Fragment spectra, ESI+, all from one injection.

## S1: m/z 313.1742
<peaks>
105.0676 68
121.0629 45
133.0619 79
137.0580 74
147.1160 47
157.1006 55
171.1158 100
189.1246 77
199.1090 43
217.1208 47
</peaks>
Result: Ranked ion formulas (unconfirmed): C15H25N2O5+ 0.32. Retention time: 4.6 min.

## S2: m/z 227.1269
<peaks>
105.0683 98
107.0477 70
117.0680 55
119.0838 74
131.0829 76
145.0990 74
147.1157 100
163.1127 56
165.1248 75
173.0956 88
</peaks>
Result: Mass differences fit 3 H2O to 173.0956, CH2O2 + H2O to 163.1127. Ranked ion formulas (unconfirmed): C12H19O4+ 0.48. Retention time: 4.2 min.

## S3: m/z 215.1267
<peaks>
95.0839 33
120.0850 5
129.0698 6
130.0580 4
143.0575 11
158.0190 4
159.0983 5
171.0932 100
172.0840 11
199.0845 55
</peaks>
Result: Tentative composition C11H19O4+. This ion alone may not settle the call. Much of the strong signal is not assigned to this ion. Retention time: 2.9 min.

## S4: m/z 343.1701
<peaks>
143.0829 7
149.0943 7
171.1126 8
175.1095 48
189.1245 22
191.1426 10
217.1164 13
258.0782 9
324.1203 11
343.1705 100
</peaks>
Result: No confident match or formula. Retention time: 3.4 min.

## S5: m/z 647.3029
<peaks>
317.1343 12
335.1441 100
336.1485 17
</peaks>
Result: Ranked ion formulas (unconfirmed): C34H47O12+ 0.20. Retention time: 3.1 min.

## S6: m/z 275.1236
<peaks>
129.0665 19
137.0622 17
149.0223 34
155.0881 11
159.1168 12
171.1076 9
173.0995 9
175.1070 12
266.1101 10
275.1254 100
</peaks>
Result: Mass differences fit C6H10O4 to 129.0665. By mass alone: 159.1168 C12H15+. Retention time: 4.5 min.

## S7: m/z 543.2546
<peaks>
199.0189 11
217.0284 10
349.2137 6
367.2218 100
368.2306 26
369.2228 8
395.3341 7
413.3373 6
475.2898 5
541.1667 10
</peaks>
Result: Tentative composition C28H40NaO9+. (p = 0.62). Retention time: 5.3 min.
Annotated peaks: m/z 367.2218 C22H32NaO3+

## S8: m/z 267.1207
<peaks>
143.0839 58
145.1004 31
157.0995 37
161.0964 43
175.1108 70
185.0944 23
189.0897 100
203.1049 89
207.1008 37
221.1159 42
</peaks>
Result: C14H19O5+; most likely C14H18O5 as [M+H]+. No structure assigned. (p = 0.81). Retention time: 2.5 min.
Annotated peaks: m/z 221.1159 C13H17O3+; m/z 207.1008 C12H15O3+; m/z 203.1049 C13H15O2+; m/z 189.0897 C12H13O2+; m/z 185.0944 C13H13O+; m/z 175.1108 C12H15O+; m/z 161.0964 C11H13O+; m/z 157.0995 C12H13+; m/z 145.1004 C11H13+; m/z 143.0839 C11H11+

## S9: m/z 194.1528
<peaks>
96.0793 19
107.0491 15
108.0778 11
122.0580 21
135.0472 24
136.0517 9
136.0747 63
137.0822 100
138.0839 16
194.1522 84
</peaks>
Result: Ranked ion formulas (unconfirmed): C12H20NO+ 0.63. The first would be C12H19NO as [M+H]+. Assuming C12H20NO+: main product ions: 136.0747 C8H10NO+, 107.0491 C7H7O+, 96.0793 C6H10N+. Retention time: 5.5 min.

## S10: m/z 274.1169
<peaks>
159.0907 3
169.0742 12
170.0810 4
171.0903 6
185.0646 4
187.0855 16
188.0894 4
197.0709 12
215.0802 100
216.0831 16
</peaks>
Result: Ranked ion formulas (unconfirmed): C14H16N3O3+ 0.50. Retention time: 2.4 min.

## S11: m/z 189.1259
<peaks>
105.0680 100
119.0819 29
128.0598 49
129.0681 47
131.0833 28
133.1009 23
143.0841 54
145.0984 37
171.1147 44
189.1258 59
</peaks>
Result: Mass differences fit H2O to 171.1147, C2H6O to 143.0841. Retention time: 4.6 min.

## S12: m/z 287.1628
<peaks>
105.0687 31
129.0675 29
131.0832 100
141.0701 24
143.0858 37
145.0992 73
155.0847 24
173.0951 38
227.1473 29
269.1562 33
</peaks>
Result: Tentative composition C18H23O3+. Much of the strong signal is not assigned to this ion. Retention time: 5.3 min.

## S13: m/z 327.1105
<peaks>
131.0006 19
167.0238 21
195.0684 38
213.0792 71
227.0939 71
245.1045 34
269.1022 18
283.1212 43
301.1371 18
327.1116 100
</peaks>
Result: Mass differences fit CO2 to 283.1212, C5H8O4 to 195.0684. Retention time: 3.3 min.

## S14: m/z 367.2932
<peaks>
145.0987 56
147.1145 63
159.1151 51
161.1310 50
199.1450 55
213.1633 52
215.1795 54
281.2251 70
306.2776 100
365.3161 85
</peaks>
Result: No annotation. Retention time: 5.3 min.

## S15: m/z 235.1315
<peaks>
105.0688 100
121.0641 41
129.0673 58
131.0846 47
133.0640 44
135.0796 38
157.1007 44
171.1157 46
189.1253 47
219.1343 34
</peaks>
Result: C14H19O3+; most likely C14H18O3 as [M+H]+. No structure assigned. (p = 0.72). Retention time: 4.6 min.
Annotated peaks: m/z 189.1253 C13H17O+; m/z 171.1157 C13H15+; m/z 157.1007 C12H13+; m/z 135.0796 C9H11O+; m/z 133.0640 C9H9O+; m/z 131.0846 C10H11+; m/z 121.0641 C8H9O+; m/z 105.0688 C8H9+

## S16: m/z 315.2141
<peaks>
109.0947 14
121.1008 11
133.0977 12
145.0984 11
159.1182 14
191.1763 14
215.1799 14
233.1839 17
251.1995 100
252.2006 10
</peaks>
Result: Tentative composition C17H31O5+. (p = 0.61). Retention time: 5.0 min.
Annotated peaks: m/z 251.1995 C16H27O2+; m/z 215.1799 C16H23+; m/z 121.1008 C9H13+

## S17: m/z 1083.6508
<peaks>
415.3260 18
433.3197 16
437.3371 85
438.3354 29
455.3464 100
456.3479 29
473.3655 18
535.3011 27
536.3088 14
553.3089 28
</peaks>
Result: C56H100NaO14S2+; most likely C28H50O7S as [2M+Na]+. No structure assigned. This ion alone may not settle the call. (p = 0.79). Retention time: 5.7 min.
Annotated peaks: m/z 455.3464 C28H48NaO3+; m/z 433.3197 C24H49O2S2+; m/z 415.3260 C24H47O3S+

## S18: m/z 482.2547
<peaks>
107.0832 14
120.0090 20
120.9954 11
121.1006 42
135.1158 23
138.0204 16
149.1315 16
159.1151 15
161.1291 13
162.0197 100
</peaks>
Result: Tentative composition C21H40NO11+. This spectrum alone may not be enough to confirm it. (p = 0.55). Retention time: 5.2 min.
Annotated peaks: m/z 159.1151 C12H15+; m/z 149.1315 C11H17+; m/z 135.1158 C10H15+; m/z 121.1006 C9H13+

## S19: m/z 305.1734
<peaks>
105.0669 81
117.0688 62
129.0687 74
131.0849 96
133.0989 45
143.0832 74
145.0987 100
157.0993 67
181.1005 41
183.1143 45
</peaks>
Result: Tentative composition C18H25O4+. Much of the strong signal is not assigned to this ion. Retention time: 5.3 min.

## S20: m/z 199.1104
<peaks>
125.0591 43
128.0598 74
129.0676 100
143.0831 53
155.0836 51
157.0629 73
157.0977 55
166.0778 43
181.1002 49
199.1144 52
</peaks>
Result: Mass differences fit H2O to 181.1002, C3H6 to 157.0629. Retention time: 4.6 min.

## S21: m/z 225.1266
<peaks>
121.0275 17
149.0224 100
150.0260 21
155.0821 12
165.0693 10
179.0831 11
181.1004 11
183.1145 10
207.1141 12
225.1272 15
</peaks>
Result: Tentative composition C16H17O+. Much of the strong signal is not assigned to this ion. Retention time: 4.9 min.

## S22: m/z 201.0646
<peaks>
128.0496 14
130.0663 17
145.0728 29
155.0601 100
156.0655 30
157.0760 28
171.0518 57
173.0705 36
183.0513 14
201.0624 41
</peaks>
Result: Tentative composition C11H9N2O2+. This spectrum alone may not be enough to confirm it. (p = 0.72). Retention time: 2.4 min.
Annotated peaks: m/z 173.0705 C10H9N2O+; m/z 157.0760 C10H9N2+; m/z 155.0601 C10H7N2+; m/z 130.0663 C9H8N+; m/z 128.0496 C9H6N+

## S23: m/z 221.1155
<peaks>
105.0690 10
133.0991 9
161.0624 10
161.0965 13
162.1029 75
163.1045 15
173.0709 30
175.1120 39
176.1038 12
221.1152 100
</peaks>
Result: Tentative composition C13H17O3+. (p = 0.57). Retention time: 2.5 min.
Annotated peaks: m/z 221.1152 precursor; m/z 175.1120 C12H15O+; m/z 161.0965 C11H13O+; m/z 105.0690 C8H9+

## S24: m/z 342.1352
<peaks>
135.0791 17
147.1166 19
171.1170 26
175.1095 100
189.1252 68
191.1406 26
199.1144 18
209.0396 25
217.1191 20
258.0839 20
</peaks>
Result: Tentative composition C16H24NO5S+. This ion alone may not settle the call. Much of the strong signal is not assigned to this ion. Retention time: 3.8 min.

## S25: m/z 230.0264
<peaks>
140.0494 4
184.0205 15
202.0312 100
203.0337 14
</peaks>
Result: C12H8NO2S+; most likely C12H7NO2S as [M+H]+. No structure assigned. (p = 0.71). Retention time: 3.0 min.
Annotated peaks: m/z 202.0312 C11H8NOS+; m/z 184.0205 C11H6NS+; m/z 140.0494 C10H6N+

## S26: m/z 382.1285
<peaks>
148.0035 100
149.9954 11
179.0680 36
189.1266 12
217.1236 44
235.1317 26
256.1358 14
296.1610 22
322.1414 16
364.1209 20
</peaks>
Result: Tentative composition C16H25NNaO6S+. (p = 0.57). Retention time: 3.8 min.
Annotated peaks: m/z 364.1209 C16H23NNaO5S+; m/z 189.1266 C13H17O+; m/z 179.0680 C8H12NaO3+

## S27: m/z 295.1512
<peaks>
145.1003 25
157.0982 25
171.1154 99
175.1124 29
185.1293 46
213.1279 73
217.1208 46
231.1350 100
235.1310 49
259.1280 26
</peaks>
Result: C16H23O5+; most likely C16H22O5 as [M+H]+. No structure assigned. (p = 0.82). Retention time: 3.1 min.
Annotated peaks: m/z 235.1310 C14H19O3+; m/z 217.1208 C14H17O2+; m/z 213.1279 C15H17O+; m/z 175.1124 C12H15O+; m/z 171.1154 C13H15+; m/z 145.1003 C11H13+

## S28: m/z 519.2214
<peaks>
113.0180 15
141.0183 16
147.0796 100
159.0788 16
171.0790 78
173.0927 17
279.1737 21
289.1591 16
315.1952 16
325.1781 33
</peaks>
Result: C27H35O10+; most likely C27H34O10 as [M+H]+. No structure assigned. (p = 0.79). Retention time: 3.9 min.
Possible structures for C27H36O11 [M+H-H2O]+ (probability): 0.15 CC12C=CC(=O)C=C1CCC1C2C(O)CC2(C)C1CCC2(O)C(=O)COC1OC(C(=O)O)C(O)C(O)C1O; 0.85 none of these
Annotated peaks: m/z 325.1781 C21H25O3+; m/z 315.1952 C20H27O3+; m/z 289.1591 C21H21O+; m/z 279.1737 C20H23O+; m/z 171.0790 C12H11O+; m/z 159.0788 C11H11O+; m/z 147.0796 C10H11O+; m/z 141.0183 C6H5O4+

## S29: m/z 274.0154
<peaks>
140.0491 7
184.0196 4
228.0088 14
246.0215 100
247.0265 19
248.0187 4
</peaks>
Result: Mass differences fit CO to 246.0215, CH2O2 to 228.0088. Ranked ion formulas (unconfirmed): C13H8NO4S+ 0.77. The first would be C13H7NO4S as [M+H]+. Assuming C13H8NO4S+: fragments: 246.0215 C12H8NO3S+, 140.0491 C10H6N+. Retention time: 3.0 min.

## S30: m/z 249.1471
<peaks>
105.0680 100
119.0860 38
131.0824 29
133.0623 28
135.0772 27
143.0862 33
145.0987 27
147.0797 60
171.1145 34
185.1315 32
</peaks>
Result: Ion formula C15H21O3+; adduct and structure open. This scan alone may not settle the call. Much of the strong signal is not assigned to this ion. Retention time: 4.8 min.

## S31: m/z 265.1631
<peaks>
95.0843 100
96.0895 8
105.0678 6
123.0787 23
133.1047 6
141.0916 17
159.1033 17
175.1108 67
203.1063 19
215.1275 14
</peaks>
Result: Ranked ion formulas (unconfirmed): C12H25O6+ 0.55. The first would be C12H24O6 as [M+H]+. Assuming C12H25O6+: peaks explained: 215.1275 C11H19O4+, 175.1108 C12H15O+, 141.0916 C8H13O2+, 95.0843 C7H11+. Retention time: 2.9 min.

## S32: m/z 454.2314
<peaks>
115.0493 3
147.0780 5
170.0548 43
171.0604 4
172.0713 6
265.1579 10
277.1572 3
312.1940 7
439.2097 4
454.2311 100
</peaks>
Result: Ranked ion formulas (unconfirmed): C25H32N3O5+ 0.81. The first would be C25H31N3O5 as [M+H]+. Assuming C25H32N3O5+: fragments: 277.1572 C20H21O+, 265.1579 C19H21O+, 172.0713 C6H10N3O3+, 170.0548 C6H8N3O3+, 115.0493 C4H7N2O2+. Retention time: 3.6 min.

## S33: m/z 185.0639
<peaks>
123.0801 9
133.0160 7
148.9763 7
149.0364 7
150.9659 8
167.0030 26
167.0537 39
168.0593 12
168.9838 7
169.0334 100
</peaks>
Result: Tentative composition C5H13O7+. This ion alone may not settle the call. (p = 0.68). Retention time: 3.1 min.
Annotated peaks: m/z 169.0334 C4H9O7+; m/z 167.0537 C5H11O6+

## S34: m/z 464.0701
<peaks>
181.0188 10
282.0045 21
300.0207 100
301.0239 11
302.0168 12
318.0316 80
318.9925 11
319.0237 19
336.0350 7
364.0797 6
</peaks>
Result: Mass differences fit C6H10O5 to 302.0168. Retention time: 1.1 min.

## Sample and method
Source given for the study: animalia
Acquired on: maXis
Preparation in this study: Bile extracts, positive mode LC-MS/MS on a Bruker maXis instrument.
Method: positive mode LC-MS/MS, maXis
Material: bile
Project: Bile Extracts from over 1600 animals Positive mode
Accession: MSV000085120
